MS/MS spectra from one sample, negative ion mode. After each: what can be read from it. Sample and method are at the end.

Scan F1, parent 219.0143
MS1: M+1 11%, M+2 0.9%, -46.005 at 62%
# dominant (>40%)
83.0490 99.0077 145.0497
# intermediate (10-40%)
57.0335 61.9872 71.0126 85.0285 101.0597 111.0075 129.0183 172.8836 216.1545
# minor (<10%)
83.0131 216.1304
Tentative composition C7H7O8-. Estimated probability 0.62. Elutes at 115 s. CE 30.
Peak formulas, by exact mass: 57.0335: C3H5O-; 71.0126: C3H3O2-; 83.0131: C4H3O2-; 85.0285: C4H5O2-; 99.0077: C4H3O3-; 111.0075: C5H3O3-; 129.0183: C5H5O4-

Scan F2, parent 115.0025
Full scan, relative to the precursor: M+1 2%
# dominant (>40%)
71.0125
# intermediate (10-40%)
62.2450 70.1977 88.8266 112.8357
Tentatively Fumaric acid, O=C(O)C=CC(=O)O (C4H4O4, [M-H]-). This scan alone may not settle the call. Estimated probability 0.62. Elutes at 115 s. CE 30.
Peak formulas, by exact mass: 71.0125: C3H3O2-
Chance of each structure for C4H4O4 [M-H]-: Fumaric acid, O=C(O)C=CC(=O)O, p=0.62; something else, p=0.38

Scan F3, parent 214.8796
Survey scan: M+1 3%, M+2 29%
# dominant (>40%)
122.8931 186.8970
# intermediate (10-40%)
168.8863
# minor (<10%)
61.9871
Likely inorganic or metal-containing ion. Estimated probability 0.80. Elutes at 115 s. CE 30.

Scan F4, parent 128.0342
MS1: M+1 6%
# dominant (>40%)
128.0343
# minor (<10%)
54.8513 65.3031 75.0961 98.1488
Tentative composition C5H6NO3-. This scan alone may not settle the call. Elutes at 116 s. CE 30.

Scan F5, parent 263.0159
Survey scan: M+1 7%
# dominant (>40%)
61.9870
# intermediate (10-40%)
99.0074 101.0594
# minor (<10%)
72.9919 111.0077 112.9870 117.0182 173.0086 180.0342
Tentative composition C7H7N2O9-. Estimated probability 0.70. Elutes at 117 s. CE 30.
Peak formulas, by exact mass: 72.9919: C2HO3-; 99.0074: C4H3O3-; 111.0077: C5H3O3-; 112.9870: C4HO4-; 117.0182: C4H5O4-; 173.0086: C6H5O6-

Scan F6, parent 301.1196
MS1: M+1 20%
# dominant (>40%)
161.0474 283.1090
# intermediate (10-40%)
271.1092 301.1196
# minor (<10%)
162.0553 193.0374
Tentative composition C16H17N2O4-. Elutes at 118 s. CE 30.

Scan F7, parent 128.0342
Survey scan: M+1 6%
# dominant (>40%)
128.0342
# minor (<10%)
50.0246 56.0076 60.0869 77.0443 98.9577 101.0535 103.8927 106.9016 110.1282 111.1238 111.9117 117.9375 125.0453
Composition C5H6NO3-; not identified further. This scan alone may not settle the call. Elutes at 119 s. CE 30.

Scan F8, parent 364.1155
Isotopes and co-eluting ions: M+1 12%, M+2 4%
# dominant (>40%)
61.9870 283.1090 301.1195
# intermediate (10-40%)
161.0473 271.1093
Formula candidates: C14H23NO8P-, score 0.43. Elutes at 119 s. CE 30.

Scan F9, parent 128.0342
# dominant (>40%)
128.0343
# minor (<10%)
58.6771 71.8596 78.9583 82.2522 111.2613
Tentative composition C5H6NO3-. This scan alone may not settle the call. Elutes at 123 s. CE 30.

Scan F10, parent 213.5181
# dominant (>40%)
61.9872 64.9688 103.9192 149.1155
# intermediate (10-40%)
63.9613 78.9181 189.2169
Likely inorganic or metal-containing ion. Estimated probability 0.80. Elutes at 125 s. CE 30.

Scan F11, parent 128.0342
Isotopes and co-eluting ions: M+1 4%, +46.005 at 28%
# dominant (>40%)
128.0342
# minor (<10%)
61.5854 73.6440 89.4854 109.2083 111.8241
Tentative composition C5H6NO3-. This scan alone may not settle the call. Elutes at 126 s. CE 30.

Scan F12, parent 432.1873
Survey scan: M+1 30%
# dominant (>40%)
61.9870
Tentative composition C19H30NO10-. This scan alone may not settle the call. Estimated probability 0.76. Elutes at 128 s. CE 30.

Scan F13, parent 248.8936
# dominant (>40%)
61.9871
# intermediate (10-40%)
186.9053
Likely inorganic or metal-containing ion. Estimated probability 0.80. Elutes at 132 s. CE 30.

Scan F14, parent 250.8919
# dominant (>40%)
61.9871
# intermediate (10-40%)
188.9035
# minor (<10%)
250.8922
Likely inorganic or metal-containing ion. Estimated probability 0.80. Elutes at 133 s. CE 30.

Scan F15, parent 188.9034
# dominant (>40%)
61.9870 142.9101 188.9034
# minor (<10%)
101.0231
Likely inorganic or metal-containing ion. Estimated probability 0.80. Elutes at 133 s. CE 30.

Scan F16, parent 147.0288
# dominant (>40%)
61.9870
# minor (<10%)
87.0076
Tentative composition C5H7O5-. This ion alone may not settle the call. Some main peaks are unassigned, so the spectrum may be mixed. The spectrum may be mixed. Elutes at 133 s. CE 30.

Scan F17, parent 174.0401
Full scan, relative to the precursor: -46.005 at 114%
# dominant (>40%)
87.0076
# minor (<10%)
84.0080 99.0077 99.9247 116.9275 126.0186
Tentative composition C6H8NO5-. Estimated probability 0.67. Elutes at 134 s. CE 30.
Peak formulas, by exact mass: 84.0080: C3H2NO2-; 87.0076: C3H3O3-; 99.0077: C4H3O3-; 126.0186: C5H4NO3-

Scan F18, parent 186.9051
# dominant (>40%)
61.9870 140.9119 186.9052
Likely inorganic or metal-containing ion. Estimated probability 0.80. Elutes at 134 s. CE 30.

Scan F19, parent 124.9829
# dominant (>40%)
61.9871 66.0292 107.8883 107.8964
Likely inorganic or metal-containing ion. Estimated probability 0.65. Elutes at 136 s. CE 30.

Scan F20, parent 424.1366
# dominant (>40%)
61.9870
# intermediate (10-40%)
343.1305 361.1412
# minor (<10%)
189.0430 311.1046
Formula candidates: C16H27NO10P-, score 0.23. Elutes at 142 s. CE 30.

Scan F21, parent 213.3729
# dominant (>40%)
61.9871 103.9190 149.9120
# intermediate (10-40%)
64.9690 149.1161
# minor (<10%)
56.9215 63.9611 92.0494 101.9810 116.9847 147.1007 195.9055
Likely inorganic or metal-containing ion. Estimated probability 0.80. Elutes at 142 s. CE 30.

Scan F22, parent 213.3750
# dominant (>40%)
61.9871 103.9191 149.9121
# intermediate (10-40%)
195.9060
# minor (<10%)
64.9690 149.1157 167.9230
Likely inorganic or metal-containing ion. Estimated probability 0.80. The spectrum may be mixed. Elutes at 146 s. CE 30.

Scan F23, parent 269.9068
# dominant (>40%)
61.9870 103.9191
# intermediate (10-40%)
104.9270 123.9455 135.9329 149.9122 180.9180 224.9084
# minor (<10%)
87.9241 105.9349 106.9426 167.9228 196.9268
Likely inorganic or metal-containing ion. Estimated probability 0.80. Elutes at 148 s. CE 30.

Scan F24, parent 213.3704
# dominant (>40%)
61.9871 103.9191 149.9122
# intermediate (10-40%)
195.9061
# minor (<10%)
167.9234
Likely inorganic or metal-containing ion. Estimated probability 0.80. Elutes at 149 s. CE 30.

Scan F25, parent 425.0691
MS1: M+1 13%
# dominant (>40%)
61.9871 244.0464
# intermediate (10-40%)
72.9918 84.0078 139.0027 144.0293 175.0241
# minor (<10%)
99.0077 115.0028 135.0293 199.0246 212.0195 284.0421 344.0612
Fragments with one fitting formula: 115.0028 C4H3O4-, 99.0077 C4H3O3-, 84.0078 C3H2NO2-, 72.9918 C2HO3-. Formula candidates: C12H18N4O11P-, score 0.27; C14H21N2O9S2-, score 0.09. Elutes at 150 s. CE 30.

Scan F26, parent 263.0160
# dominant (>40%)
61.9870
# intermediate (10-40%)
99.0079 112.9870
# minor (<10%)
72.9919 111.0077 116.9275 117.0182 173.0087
Tentative composition C7H7N2O9-. Estimated probability 0.70. Elutes at 151 s. CE 30.
Peak formulas, by exact mass: 72.9919: C2HO3-; 99.0079: C4H3O3-; 111.0077: C5H3O3-; 112.9870: C4HO4-; 117.0182: C4H5O4-; 173.0087: C6H5O6-

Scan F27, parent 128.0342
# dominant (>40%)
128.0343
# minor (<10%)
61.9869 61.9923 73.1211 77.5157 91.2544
Composition C5H6NO3-; not identified further. This scan alone may not settle the call. Elutes at 152 s. CE 30.

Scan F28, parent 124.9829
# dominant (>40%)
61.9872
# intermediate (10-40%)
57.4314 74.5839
Likely inorganic or metal-containing ion. This scan alone may not settle the call. Estimated probability 0.78. Elutes at 154 s. CE 30.

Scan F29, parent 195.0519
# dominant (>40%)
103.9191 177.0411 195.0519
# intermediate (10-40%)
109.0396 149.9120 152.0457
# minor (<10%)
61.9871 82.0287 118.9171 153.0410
Tentative composition C7H7N4O3-. Estimated probability 0.63. Elutes at 154 s. CE 30.
Peak formulas, by exact mass: 82.0287: C4H4NO-; 109.0396: C5H5N2O-; 152.0457: C6H6N3O2-; 153.0410: C5H5N4O2-; 177.0411: C7H5N4O2-; 195.0519: C7H7N4O3- (precursor)
Chance of each structure for C7H8N4O3 [M-H]-: CC(=O)C=Nc1c(N)[nH]c(=O)[nH]c1=O (in silico), p=0.15; something else, p=0.85

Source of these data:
Sample origin: Arabidopsis thaliana
MS platform: Thermo Q Exactive HF hybrid Orbitrap
Sample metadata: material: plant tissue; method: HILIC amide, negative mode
Study: Arabidopsis Nit1 knockout metabolomics
Repository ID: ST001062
